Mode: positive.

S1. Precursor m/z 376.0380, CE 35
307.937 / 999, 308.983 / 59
Ion formula probably C15H17Cl3N3O2+. This scan alone may not settle the call. Some main peaks are unassigned, so the spectrum may be mixed. RT 90 s.

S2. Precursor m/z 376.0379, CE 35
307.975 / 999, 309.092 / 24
[M+H]+ of C15H16Cl3N3O2, probably Prochloraz, CCCN(CCOc1c(Cl)cc(Cl)cc1Cl)C(=O)n1ccnc1. This scan alone may not settle the call. Estimated probability 0.82. RT 63 s.
Peak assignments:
- m/z 307.975 C10H9Cl3N3O2+
Candidates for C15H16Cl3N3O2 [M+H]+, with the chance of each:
- Prochloraz, CCCN(CCOc1c(Cl)cc(Cl)cc1Cl)C(=O)n1ccnc1 82%
- something else 18%

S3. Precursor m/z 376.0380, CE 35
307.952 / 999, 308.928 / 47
Ion formula C15H17Cl3N3O2+; adduct and structure open. This scan alone may not settle the call. Some main peaks are unassigned, so the spectrum may be mixed. RT 68 s.

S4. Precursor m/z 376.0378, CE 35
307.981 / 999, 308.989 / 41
Ion formula C15H17Cl3N3O2+; adduct and structure open. This scan alone may not settle the call. RT 56 s.

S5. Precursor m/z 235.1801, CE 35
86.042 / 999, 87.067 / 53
Ion formula probably C14H23N2O+. Some main peaks are unassigned, so the spectrum may be mixed. RT 64 s.

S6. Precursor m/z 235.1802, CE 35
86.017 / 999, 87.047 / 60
Ion formula probably C14H23N2O+. Some main peaks are unassigned, so the spectrum may be mixed. RT 88 s.

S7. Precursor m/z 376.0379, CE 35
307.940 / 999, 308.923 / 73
Ion formula C15H17Cl3N3O2+; adduct and structure open. This scan alone may not settle the call. Some main peaks are unassigned, so the spectrum may be mixed. RT 66 s.

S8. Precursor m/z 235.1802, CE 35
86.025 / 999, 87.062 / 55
Ion formula probably C14H23N2O+. Some main peaks are unassigned, so the spectrum may be mixed. RT 89 s.

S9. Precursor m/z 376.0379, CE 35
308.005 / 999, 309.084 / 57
Ion formula C15H17Cl3N3O2+; adduct and structure open. Some main peaks are unassigned, so the spectrum may be mixed. RT 57 s.

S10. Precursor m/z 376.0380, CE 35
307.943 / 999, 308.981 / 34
Ion formula C15H17Cl3N3O2+; adduct and structure open. This scan alone may not settle the call. Some main peaks are unassigned, so the spectrum may be mixed. RT 61 s.

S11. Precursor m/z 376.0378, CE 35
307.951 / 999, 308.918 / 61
Ion formula C15H17Cl3N3O2+; adduct and structure open. This scan alone may not settle the call. Some main peaks are unassigned, so the spectrum may be mixed. RT 65 s.

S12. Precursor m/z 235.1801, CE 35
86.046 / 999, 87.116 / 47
Ion formula probably C14H23N2O+. Estimated probability 0.66. RT 86 s.
Peak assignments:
- m/z 87.116 C6H15+

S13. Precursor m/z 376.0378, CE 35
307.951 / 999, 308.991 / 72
Ion formula C15H17Cl3N3O2+; adduct and structure open. This scan alone may not settle the call. Some main peaks are unassigned, so the spectrum may be mixed. RT 59 s.

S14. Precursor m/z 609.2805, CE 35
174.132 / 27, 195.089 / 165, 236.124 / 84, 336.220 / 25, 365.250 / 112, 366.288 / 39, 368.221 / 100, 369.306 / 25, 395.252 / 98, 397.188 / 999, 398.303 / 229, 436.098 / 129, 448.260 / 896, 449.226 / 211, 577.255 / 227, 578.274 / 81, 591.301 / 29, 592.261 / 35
Tentatively Reserpine, COC(=O)C1C2CC3c4[nH]c5cc(OC)ccc5c4CCN3CC2CC(OC(=O)c2cc(OC)c(OC)c(OC)c2)C1OC (C33H40N2O9, [M+H]+). This scan alone may not settle the call. Estimated probability 0.51. RT 62 s.
Peak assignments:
- m/z 368.221 C23H30NO3+
- m/z 395.252 C21H35N2O5+
- m/z 577.255 C32H37N2O8+
Candidates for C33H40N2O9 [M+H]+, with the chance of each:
- Reserpine, COC(=O)C1C2CC3c4[nH]c5cc(OC)ccc5c4CCN3CC2CC(OC(=O)c2cc(OC)c(OC)c(OC)c2)C1OC 51%
- Methoserpidine, COC(=O)C1C2CC3c4[nH]c5ccc(OC)cc5c4CCN3CC2CC(OC(=O)c2cc(OC)c(OC)c(OC)c2)C1OC 19%
- something else 30%

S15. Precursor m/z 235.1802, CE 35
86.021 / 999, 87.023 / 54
Ion formula probably C14H23N2O+. Some main peaks are unassigned, so the spectrum may be mixed. RT 63 s.

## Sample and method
Species named by the depositors: Cucurbita maxima
Instrument: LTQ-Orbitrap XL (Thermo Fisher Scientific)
This injection: tissue: fruit; organism: Cucurbita maxima; treatment: boiled; isolate: KDRI2022_SE67_CM0001
Dataset: LC-MS analysis of boiled squash
Accession: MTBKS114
